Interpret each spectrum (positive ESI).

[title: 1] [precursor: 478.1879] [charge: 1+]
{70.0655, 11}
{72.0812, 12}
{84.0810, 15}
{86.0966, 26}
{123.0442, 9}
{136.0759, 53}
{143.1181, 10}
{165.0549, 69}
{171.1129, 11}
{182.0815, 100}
Likely formula C18H33NO12 ([M+Na]+, ion C18H33NNaO12+). This ion alone may not settle the call. RT 0.4 min.
Peaks: 182.0815: C9H12NO3+; 165.0549: C9H9O3+; 136.0759: C8H10NO+; 123.0442: C7H7O2+; 86.0966: C5H12N+; 84.0810: C5H10N+; 72.0812: C4H10N+; 70.0655: C4H8N+

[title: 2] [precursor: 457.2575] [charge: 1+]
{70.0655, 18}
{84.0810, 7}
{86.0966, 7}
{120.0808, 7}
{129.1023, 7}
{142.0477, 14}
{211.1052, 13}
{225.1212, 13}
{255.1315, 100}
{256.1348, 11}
Fragments with one fitting formula: 86.0966 C5H12N+, 84.0810 C5H10N+, 70.0655 C4H8N+. Commonly read as 70.0655 (proline immonium), though other structures fit. No formula scored well. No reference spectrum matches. RT 0.7 min.

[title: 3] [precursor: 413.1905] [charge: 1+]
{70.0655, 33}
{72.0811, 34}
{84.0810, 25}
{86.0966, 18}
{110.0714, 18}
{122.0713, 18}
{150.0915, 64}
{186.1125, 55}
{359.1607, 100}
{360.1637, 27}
Neutral losses: 3 H2O to 359.1607. Fragments with one fitting formula: 86.0966 C5H12N+, 84.0810 C5H10N+, 72.0811 C4H10N+, 70.0655 C4H8N+. Commonly read as 86.0966 (leucine or isoleucine immonium), 84.0810 (lysine or pipecolate immonium), 70.0655 (proline immonium), though other structures fit. Formula candidates: C19H29N2O8+ (score 0.34, explains 91%). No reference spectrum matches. RT 0.7 min.

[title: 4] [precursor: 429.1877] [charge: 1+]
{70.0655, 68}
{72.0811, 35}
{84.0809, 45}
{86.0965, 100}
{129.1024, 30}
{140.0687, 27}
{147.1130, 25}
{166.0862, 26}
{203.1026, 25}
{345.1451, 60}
Ion formula probably C19H29N2O9+. RT 1.1 min.
Peaks: 345.1451: C18H21N2O5+ loss of CH8O4; 203.1026: C8H15N2O4+; 166.0862: C9H12NO2+; 147.1130: C6H15N2O2+; 86.0965: C5H12N+; 84.0809: C5H10N+; 72.0811: C4H10N+; 70.0655: C4H8N+

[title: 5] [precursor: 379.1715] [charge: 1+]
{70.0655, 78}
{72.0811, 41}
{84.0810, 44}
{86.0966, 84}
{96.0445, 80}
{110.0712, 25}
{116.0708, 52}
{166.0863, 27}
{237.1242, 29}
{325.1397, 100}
Neutral losses: 3 H2O to 325.1397. Fragments with one fitting formula: 116.0708 C5H10NO2+, 86.0966 C5H12N+, 84.0810 C5H10N+, 72.0811 C4H10N+, 70.0655 C4H8N+. Commonly read as 86.0966 (leucine or isoleucine immonium), 84.0810 (lysine or pipecolate immonium), 70.0655 (proline immonium), though other structures fit. Formula candidates: C15H27N2O9+ (score 0.34, explains 96%). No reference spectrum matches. RT 1.2 min.

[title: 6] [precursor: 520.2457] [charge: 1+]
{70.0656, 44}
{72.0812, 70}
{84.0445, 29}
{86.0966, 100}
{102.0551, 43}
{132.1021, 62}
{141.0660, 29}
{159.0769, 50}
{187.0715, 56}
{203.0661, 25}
Fragments with one fitting formula: 102.0551 C4H8NO2+, 86.0966 C5H12N+, 84.0445 C4H6NO+, 72.0812 C4H10N+, 70.0656 C4H8N+. Commonly read as 86.0966 (leucine or isoleucine immonium), 84.0445 (glutamate or glutamine fragment), 70.0656 (proline immonium), though other structures fit. No formula scored well. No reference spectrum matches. RT 1.3 min.

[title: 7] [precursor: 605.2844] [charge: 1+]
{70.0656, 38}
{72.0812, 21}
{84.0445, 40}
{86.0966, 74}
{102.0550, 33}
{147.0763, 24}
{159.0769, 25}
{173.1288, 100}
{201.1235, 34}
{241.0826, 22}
Fragments with one fitting formula: 147.0763 C5H11N2O3+, 102.0550 C4H8NO2+, 86.0966 C5H12N+, 84.0445 C4H6NO+, 72.0812 C4H10N+, 70.0656 C4H8N+. Commonly read as 86.0966 (leucine or isoleucine immonium), 84.0445 (glutamate or glutamine fragment), 70.0656 (proline immonium), though other structures fit. No formula scored well. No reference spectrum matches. RT 1.4 min.

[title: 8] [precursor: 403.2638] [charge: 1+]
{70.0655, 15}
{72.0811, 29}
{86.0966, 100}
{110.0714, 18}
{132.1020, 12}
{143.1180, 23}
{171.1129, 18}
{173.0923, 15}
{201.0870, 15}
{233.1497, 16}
Fragments with one fitting formula: 86.0966 C5H12N+, 72.0811 C4H10N+, 70.0655 C4H8N+. Commonly read as 86.0966 (leucine or isoleucine immonium), though other structures fit. No formula scored well. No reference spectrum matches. RT 1.5 min.

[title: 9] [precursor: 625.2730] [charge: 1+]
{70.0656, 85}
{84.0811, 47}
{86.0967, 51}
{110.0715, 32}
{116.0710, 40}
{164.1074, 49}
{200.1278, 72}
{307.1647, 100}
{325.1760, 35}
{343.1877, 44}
Fragments with one fitting formula: 116.0710 C5H10NO2+, 86.0967 C5H12N+, 84.0811 C5H10N+, 70.0656 C4H8N+. Commonly read as 86.0967 (leucine or isoleucine immonium), 84.0811 (lysine or pipecolate immonium), 70.0656 (proline immonium), though other structures fit. No formula scored well. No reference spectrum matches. RT 1.5 min.

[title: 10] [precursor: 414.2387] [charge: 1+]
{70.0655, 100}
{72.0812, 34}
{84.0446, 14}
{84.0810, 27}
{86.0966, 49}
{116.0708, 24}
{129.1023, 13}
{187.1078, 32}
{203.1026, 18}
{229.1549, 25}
Fragments with one fitting formula: 116.0708 C5H10NO2+, 86.0966 C5H12N+, 84.0810 C5H10N+, 84.0446 C4H6NO+, 72.0812 C4H10N+, 70.0655 C4H8N+. Commonly read as 86.0966 (leucine or isoleucine immonium), 84.0810 (lysine or pipecolate immonium), 70.0655 (proline immonium), though other structures fit. Formula candidates: C23H32N3O4+ (score 0.33, explains 100%). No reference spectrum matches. RT 1.5 min.

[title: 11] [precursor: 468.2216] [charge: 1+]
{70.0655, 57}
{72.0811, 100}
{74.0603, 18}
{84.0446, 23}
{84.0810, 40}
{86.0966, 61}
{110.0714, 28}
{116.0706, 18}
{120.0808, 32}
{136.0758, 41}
Fragments with one fitting formula: 116.0706 C5H10NO2+, 86.0966 C5H12N+, 84.0810 C5H10N+, 84.0446 C4H6NO+, 74.0603 C3H8NO+, 72.0811 C4H10N+, 70.0655 C4H8N+. Commonly read as 86.0966 (leucine or isoleucine immonium), 84.0810 (lysine or pipecolate immonium), 84.0446 (glutamate or glutamine fragment), though other structures fit. No formula scored well. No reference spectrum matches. RT 1.6 min.

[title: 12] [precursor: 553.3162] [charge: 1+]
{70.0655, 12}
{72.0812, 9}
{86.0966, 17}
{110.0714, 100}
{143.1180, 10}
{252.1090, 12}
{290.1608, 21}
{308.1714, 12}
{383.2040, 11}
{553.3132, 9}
Fragments with one fitting formula: 86.0966 C5H12N+, 72.0812 C4H10N+, 70.0655 C4H8N+. Commonly read as 86.0966 (leucine or isoleucine immonium), though other structures fit. No formula scored well. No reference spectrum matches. RT 1.7 min.

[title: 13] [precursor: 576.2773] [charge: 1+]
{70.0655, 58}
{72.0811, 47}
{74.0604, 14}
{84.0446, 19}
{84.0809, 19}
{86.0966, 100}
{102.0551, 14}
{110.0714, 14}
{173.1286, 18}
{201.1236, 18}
Fragments with one fitting formula: 102.0551 C4H8NO2+, 86.0966 C5H12N+, 84.0809 C5H10N+, 84.0446 C4H6NO+, 74.0604 C3H8NO+, 72.0811 C4H10N+, 70.0655 C4H8N+. Commonly read as 86.0966 (leucine or isoleucine immonium), 84.0809 (lysine or pipecolate immonium), 84.0446 (glutamate or glutamine fragment), though other structures fit. No formula scored well. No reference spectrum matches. RT 2.0 min.

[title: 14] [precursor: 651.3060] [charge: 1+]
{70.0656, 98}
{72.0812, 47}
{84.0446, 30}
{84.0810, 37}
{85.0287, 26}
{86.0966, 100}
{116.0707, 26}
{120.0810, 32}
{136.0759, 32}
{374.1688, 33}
Fragments with one fitting formula: 116.0707 C5H10NO2+, 86.0966 C5H12N+, 85.0287 C4H5O2+, 84.0810 C5H10N+, 84.0446 C4H6NO+, 72.0812 C4H10N+, 70.0656 C4H8N+. Commonly read as 86.0966 (leucine or isoleucine immonium), 84.0810 (lysine or pipecolate immonium), 84.0446 (glutamate or glutamine fragment), though other structures fit. No formula scored well. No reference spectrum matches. RT 2.1 min.

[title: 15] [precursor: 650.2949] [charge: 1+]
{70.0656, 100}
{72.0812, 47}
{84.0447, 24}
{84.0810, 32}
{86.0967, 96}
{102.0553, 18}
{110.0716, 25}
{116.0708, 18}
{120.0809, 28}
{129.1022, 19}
Fragments with one fitting formula: 116.0708 C5H10NO2+, 102.0553 C4H8NO2+, 86.0967 C5H12N+, 84.0810 C5H10N+, 84.0447 C4H6NO+, 72.0812 C4H10N+, 70.0656 C4H8N+. Commonly read as 86.0967 (leucine or isoleucine immonium), 84.0810 (lysine or pipecolate immonium), 84.0447 (glutamate or glutamine fragment), though other structures fit. No formula scored well. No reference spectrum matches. RT 2.1 min.

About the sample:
Organism: Mus musculus
MS platform: QExactive
Material: feces
Time: 1 week
Strain: DBA/2J
Dataset: Mouse Paroxetine administration
MassIVE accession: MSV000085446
